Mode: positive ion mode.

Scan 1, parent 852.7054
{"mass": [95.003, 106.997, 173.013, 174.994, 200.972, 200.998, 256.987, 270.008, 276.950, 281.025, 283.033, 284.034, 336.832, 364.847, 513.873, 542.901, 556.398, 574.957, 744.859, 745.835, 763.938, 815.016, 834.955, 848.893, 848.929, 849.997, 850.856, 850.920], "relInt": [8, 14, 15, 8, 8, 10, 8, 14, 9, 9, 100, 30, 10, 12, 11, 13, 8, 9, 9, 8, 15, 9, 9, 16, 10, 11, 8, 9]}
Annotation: Tentative composition C54H94NO6+. This scan alone may not settle the call. RT 9.2 min.

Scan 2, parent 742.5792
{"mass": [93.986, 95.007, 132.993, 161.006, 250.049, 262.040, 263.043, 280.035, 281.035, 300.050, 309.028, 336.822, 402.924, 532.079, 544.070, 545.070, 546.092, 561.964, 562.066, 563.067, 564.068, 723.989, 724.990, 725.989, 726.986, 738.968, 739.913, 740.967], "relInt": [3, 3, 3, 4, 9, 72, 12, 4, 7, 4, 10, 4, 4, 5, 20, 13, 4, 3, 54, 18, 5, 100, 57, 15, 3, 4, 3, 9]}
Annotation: Tentative composition C42H80NO9+. This scan alone may not settle the call. Some main peaks are unassigned, so the spectrum may be mixed. RT 9.2 min.

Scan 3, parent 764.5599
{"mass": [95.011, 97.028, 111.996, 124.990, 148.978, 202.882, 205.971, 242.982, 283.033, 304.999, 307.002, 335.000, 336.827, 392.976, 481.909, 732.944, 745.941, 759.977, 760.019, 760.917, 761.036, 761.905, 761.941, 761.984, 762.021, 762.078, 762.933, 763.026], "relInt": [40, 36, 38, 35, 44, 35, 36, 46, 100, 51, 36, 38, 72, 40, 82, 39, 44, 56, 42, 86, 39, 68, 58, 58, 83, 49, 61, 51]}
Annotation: Ion formula C42H79NNaO9+; adduct and structure open. Another ion of the same compound would help confirm this. RT 9.2 min.

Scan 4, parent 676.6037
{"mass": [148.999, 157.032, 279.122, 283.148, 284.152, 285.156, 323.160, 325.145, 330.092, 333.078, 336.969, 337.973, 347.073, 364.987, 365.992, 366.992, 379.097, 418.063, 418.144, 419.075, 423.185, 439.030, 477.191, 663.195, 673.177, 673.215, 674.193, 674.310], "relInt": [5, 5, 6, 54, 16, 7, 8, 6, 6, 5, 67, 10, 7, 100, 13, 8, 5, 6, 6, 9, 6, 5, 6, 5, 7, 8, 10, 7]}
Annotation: Reads as inorganic or metal-containing ion. This scan alone may not settle the call. RT 9.2 min.

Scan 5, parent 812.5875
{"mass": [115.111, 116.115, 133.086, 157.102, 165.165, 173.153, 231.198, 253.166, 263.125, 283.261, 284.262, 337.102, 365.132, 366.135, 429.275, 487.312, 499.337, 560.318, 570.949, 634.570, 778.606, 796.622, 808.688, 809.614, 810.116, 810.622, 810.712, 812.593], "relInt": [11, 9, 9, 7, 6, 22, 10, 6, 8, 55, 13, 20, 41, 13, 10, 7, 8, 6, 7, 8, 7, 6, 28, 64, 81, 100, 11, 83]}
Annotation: Tentative composition C45H82NO11+. Another ion of the same compound would help confirm this. RT 9.3 min.

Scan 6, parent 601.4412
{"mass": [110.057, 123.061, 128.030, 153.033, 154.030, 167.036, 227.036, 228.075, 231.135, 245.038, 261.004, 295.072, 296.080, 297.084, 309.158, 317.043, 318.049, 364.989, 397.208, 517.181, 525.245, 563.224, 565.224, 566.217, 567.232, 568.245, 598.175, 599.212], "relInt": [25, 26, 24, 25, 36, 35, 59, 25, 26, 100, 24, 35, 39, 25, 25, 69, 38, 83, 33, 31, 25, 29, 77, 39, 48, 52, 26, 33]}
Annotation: Ion formula C35H62NaO6+; adduct and structure open. Another ion of the same compound would help confirm this. RT 9.3 min.

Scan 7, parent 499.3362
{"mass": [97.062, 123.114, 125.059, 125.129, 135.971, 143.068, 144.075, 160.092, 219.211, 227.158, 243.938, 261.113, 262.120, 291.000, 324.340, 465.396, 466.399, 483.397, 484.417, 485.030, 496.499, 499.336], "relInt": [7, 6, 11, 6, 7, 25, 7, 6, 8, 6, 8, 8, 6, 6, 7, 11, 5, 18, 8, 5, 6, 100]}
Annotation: Ion formula C29H48NaO5+; adduct and structure open. Another ion of the same compound would help confirm this. RT 9.3 min.

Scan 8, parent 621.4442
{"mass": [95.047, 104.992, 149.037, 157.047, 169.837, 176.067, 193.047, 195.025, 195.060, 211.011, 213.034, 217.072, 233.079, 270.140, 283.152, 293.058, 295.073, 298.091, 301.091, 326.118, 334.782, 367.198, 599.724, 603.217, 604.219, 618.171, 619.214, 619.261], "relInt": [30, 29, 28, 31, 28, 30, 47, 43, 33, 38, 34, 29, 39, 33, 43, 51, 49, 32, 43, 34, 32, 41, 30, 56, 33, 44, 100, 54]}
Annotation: Tentative composition C38H62NaO5+. Another ion of the same compound would help confirm this. RT 9.4 min.

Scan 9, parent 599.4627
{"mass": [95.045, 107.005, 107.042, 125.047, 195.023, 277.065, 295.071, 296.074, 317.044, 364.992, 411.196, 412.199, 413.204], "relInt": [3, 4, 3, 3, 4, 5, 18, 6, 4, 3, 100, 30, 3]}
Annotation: Tentative composition C38H63O5+. This scan alone may not settle the call. Some main peaks are unassigned, so the spectrum may be mixed. RT 9.4 min.

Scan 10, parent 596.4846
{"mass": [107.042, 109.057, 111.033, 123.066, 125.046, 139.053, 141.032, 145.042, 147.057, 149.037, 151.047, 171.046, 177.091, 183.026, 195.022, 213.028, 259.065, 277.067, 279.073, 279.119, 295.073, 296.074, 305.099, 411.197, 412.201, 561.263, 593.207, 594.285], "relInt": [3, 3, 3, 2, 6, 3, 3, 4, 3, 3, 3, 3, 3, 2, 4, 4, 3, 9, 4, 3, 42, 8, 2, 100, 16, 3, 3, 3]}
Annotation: Ion formula C35H66NO6+; adduct and structure open. This scan alone may not settle the call. Some main peaks are unassigned, so the spectrum may be mixed. RT 9.4 min.

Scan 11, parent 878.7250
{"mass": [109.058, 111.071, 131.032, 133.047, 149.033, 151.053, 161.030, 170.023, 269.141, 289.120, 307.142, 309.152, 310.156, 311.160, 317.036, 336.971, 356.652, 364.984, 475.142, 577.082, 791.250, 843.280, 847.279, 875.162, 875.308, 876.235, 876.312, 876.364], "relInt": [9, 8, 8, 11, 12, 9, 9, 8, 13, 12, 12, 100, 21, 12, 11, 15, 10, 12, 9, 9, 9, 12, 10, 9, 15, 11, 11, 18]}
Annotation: Tentative composition C56H96NO6+. RT 9.4 min.

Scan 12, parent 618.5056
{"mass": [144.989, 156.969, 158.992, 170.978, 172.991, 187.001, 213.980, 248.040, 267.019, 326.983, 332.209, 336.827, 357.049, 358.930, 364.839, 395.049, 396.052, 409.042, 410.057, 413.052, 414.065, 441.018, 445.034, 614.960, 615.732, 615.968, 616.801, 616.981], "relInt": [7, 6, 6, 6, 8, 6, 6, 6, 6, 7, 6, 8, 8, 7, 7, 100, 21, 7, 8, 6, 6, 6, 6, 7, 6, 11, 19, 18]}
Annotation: Tentative composition C38H68NO5+. This scan alone may not settle the call. Some main peaks are unassigned, so the spectrum may be mixed. RT 9.5 min.

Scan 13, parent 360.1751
{"mass": [105.033, 106.038, 163.075, 164.078], "relInt": [21, 3, 100, 11], "ion": ["C7H5O+", "", "C10H11O2+", ""]}
Annotation: Likely Di(propylene glycol) dibenzoate, CC(COCC(C)OC(=O)c1ccccc1)OC(=O)c1ccccc1 or a close isomer (C20H22O5, [M+NH4]+). Class: Benzene and substituted derivatives. RT 9.8 min.
Candidates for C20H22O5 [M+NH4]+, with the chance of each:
  34% Di(propylene glycol) dibenzoate, CC(COCC(C)OC(=O)c1ccccc1)OC(=O)c1ccccc1
  14% 2-(2-benzoyloxypropoxy)propyl benzoate, CC(COC(=O)c1ccccc1)OCC(C)OC(=O)c1ccccc1
  6% 2-(1-benzoyloxypropan-2-yloxy)propyl benzoate, CC(COC(=O)c1ccccc1)OC(C)COC(=O)c1ccccc1
  4% 3-(3-benzoyloxypropoxy)propyl benzoate, O=C(OCCCOCCCOC(=O)c1ccccc1)c1ccccc1
  42% not listed

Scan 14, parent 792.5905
{"mass": [107.087, 115.110, 123.115, 139.072, 175.133, 181.102, 207.140, 227.200, 307.262, 308.313, 309.278, 310.285, 313.716, 315.306, 337.101, 376.318, 379.231, 407.305, 482.308, 482.350, 489.999, 773.643, 788.575, 789.587, 789.674, 790.677, 790.976, 792.594], "relInt": [5, 5, 5, 5, 9, 6, 5, 13, 8, 5, 43, 12, 5, 5, 5, 5, 5, 5, 6, 5, 5, 7, 6, 8, 10, 59, 5, 100], "ion": ["", "C7H15O+", "", "C6H12NaO2+", "C9H19O3+", "", "", "C14H27O2+", "", "", "", "", "", "C23H39+", "", "", "C18H35O8+", "", "", "C27H48NO6+", "", "", "", "", "", "", "", "C44H83NNaO9+ precursor"]}
Annotation: Ion formula C44H83NNaO9+; adduct and structure open. Class: Sphingolipids. Another ion of the same compound would help confirm this. RT 9.8 min.

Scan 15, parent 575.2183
{"mass": [186.100, 219.152, 223.102, 233.076, 255.230, 260.940, 261.108, 262.109, 265.130, 289.177, 299.242, 319.221, 324.244, 326.892, 337.103, 338.107, 339.107, 355.178, 365.132, 366.140, 400.413, 438.907, 459.908, 507.815, 568.008, 572.337, 572.918, 573.471], "relInt": [6, 7, 6, 13, 11, 6, 32, 6, 10, 11, 10, 7, 8, 6, 100, 14, 7, 7, 40, 13, 7, 6, 6, 6, 6, 7, 9, 7], "ion": ["", "", "", "C11H14NaO4+", "", "", "", "", "", "", "", "", "", "", "", "", "", "", "C20H22NaO5+", "", "", "", "", "", "", "", "", ""]}
Annotation: Tentative composition C31H36NaO9+. This scan alone may not settle the call. RT 9.9 min.

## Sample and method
Species: Homo sapiens
Mass spectrometer: maXis
Material: skin swab
Data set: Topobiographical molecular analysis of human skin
